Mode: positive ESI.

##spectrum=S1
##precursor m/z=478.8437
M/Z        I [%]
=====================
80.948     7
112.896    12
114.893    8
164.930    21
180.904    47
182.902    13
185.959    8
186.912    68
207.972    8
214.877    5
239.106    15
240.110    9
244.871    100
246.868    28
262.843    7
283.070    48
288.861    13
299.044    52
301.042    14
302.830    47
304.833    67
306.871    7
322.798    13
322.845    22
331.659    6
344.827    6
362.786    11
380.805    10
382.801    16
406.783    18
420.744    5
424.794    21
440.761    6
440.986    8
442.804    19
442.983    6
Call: Reads as inorganic or metal-containing ion. (p = 0.80) The spectrum may be mixed. Elutes at 1.0 min. Energy setting: 35.

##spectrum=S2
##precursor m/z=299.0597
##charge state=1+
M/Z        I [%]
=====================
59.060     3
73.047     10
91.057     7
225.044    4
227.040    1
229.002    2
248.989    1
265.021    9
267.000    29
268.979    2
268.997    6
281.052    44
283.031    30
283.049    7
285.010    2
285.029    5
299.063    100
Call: Reads as metal adduct ion. (p = 0.52). Elutes at 1.0 min. Energy setting: 35.

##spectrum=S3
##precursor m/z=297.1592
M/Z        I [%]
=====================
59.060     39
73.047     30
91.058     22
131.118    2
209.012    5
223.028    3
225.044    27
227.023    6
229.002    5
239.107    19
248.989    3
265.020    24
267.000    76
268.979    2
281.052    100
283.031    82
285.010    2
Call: Reads as siloxane background ion. (p = 0.95) The spectrum may be mixed. Elutes at 1.1 min. Energy setting: 35.

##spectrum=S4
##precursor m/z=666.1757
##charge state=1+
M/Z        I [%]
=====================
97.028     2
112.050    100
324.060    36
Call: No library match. Tentative formulas, best first: C24H28N9O14+ (100% of fragment height). By mass alone: 112.050 C4H6N3O+. Elutes at 1.2 min. Energy setting: 35.

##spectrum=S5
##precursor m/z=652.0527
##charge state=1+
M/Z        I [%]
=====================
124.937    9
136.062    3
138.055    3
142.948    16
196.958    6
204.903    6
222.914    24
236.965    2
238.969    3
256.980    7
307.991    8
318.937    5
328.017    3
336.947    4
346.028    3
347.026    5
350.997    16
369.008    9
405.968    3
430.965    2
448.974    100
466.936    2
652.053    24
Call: Reads as inorganic or metal-containing ion. (p = 0.80). Elutes at 1.3 min. Energy setting: 35.

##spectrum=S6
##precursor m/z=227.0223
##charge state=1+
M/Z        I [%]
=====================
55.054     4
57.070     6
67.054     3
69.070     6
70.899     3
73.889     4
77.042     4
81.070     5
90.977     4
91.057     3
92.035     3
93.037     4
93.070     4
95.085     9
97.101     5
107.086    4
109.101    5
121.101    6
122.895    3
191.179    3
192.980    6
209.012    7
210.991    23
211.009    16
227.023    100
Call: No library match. No confident formula. Neutral losses: H2O to 209.012. By mass alone: 69.070 C5H9+, 67.054 C5H7+, 57.070 C4H9+, 55.054 C4H7+. Elutes at 1.4 min. Energy setting: 35.

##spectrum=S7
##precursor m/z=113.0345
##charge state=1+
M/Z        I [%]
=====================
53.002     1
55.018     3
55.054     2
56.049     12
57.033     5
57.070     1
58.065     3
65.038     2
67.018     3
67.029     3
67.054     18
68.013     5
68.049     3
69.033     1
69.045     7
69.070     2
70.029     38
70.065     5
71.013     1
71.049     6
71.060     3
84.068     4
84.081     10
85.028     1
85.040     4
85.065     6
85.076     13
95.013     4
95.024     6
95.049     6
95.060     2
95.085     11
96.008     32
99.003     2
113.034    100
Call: Tentatively Uracil, O=c1cc[nH]c(=O)[nH]1 (C4H4N2O2, [M+H]+). (p = 0.63) The spectrum may be mixed. Elutes at 1.4 min. Energy setting: 35.
Assigned peaks: 55.018 C3H3O+ loss of CH2N2O; 57.033 C3H5O+ loss of CN2O; 67.029 C3H3N2+ loss of CH2O2; 68.013 C3H2NO+ loss of CH3NO; 69.045 C3H5N2+ loss of CO2; 70.029 C3H4NO+ loss of HNCO; 85.040 C3H5N2O+ loss of CO; 95.024 C4H3N2O+ loss of H2O; 96.008 C4H2NO2+ loss of NH3; 113.034 C4H5N2O2+ (precursor)
Candidates for C4H4N2O2 [M+H]+, with the chance of each: Uracil, O=c1cc[nH]c(=O)[nH]1 0.63; not listed 0.37

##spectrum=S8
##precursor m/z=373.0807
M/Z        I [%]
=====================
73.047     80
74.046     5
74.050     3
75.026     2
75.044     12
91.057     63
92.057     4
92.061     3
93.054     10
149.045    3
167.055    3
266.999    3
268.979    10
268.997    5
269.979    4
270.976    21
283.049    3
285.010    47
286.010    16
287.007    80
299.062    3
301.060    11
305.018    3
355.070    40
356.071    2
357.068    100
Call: Reads as siloxane background ion. (p = 0.95) The spectrum may be mixed. Elutes at 1.4 min. Energy setting: 35.

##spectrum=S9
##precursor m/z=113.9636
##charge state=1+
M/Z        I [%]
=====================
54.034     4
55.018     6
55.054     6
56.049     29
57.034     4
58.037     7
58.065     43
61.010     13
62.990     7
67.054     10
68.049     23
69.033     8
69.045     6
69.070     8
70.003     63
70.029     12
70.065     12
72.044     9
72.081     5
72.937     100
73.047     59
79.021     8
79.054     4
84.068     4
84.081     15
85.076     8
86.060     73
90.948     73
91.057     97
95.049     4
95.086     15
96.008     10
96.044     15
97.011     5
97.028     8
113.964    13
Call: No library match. No confident formula. The spectrum may be mixed. Elutes at 1.7 min. Energy setting: 35.

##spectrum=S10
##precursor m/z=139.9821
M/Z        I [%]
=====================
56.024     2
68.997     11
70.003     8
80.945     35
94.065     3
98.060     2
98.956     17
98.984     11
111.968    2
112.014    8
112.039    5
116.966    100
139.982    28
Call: Reads as inorganic or metal-containing ion. (p = 0.80) The spectrum may be mixed. Elutes at 1.7 min. Energy setting: 35.

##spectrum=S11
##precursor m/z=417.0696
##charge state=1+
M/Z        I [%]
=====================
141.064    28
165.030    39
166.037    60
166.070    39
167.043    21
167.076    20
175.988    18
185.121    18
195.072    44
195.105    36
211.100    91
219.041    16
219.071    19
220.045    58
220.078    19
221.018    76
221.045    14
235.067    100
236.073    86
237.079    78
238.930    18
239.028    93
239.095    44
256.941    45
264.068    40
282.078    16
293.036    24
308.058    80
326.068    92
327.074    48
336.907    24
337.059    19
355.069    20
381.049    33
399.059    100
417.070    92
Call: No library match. No confident formula. Neutral losses: H2O to 399.059, 2 H2O to 381.049. Elutes at 1.8 min. Energy setting: 35.

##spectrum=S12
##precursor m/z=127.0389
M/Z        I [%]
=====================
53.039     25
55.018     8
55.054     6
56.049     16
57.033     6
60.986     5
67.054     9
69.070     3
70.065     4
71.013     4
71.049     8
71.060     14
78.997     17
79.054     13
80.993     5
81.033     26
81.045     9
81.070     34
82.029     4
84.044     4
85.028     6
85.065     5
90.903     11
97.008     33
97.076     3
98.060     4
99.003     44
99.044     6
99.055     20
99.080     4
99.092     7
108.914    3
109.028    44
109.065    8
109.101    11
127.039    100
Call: The ion is C6H7O3+. The spectrum may be mixed. Elutes at 1.9 min. Energy setting: 35.

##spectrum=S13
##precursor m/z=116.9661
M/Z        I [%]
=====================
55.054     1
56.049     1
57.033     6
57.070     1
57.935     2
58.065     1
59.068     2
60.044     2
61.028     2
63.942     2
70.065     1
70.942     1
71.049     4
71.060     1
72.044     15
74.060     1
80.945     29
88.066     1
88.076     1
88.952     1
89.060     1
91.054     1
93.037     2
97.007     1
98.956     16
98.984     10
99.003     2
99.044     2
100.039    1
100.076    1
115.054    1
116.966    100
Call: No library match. No confident formula. Neutral losses: H2O to 98.956, 2 H2O to 80.945. Elutes at 2.4 min. Energy setting: 35.

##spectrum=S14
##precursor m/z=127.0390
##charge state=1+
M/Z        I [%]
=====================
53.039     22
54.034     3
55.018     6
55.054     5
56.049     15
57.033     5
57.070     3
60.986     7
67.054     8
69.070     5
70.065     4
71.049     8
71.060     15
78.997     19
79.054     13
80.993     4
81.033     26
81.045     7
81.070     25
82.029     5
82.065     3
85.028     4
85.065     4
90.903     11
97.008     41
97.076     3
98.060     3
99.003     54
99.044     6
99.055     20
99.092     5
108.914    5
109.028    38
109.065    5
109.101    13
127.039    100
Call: The ion is C6H7O3+. The spectrum may be mixed. Elutes at 2.5 min. Energy setting: 35.

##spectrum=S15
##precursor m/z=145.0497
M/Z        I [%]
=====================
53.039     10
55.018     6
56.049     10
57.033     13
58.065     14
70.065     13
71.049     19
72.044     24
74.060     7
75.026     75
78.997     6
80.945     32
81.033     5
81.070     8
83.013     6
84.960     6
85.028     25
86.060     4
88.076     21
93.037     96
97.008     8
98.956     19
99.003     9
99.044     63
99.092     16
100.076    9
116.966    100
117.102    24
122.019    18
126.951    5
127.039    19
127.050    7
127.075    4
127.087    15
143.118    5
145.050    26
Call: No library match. No confident formula. Neutral losses: CH2O2 to 99.044. By mass alone: 127.039 C6H7O3+, 99.044 C5H7O2+, 85.028 C4H5O2+, 83.013 C4H3O2+, 81.033 C5H5O+, 72.044 C3H6NO+, 71.049 C4H7O+, 57.033 C3H5O+, 55.018 C3H3O+, 53.039 C4H5+. The spectrum may be mixed. Elutes at 2.5 min. Energy setting: 35.

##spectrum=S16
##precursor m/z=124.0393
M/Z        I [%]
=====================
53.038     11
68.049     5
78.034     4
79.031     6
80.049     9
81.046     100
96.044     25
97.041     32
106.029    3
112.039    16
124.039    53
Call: C6H6NO2+; most likely C6H5NO2 as [M+H]+. No structure assigned. The spectrum may be mixed. Elutes at 2.6 min. Energy setting: 35.

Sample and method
Sample origin: Homo sapiens
Instrument: Thermo Orbitrap Fusion Lumos Tribrid
Study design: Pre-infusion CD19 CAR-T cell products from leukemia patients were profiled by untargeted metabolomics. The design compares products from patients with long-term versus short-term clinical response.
Clinical group: leukemia
Method: reversed-phase positive mode
Material: pre-infusion CD19 CAR-T cells
Sample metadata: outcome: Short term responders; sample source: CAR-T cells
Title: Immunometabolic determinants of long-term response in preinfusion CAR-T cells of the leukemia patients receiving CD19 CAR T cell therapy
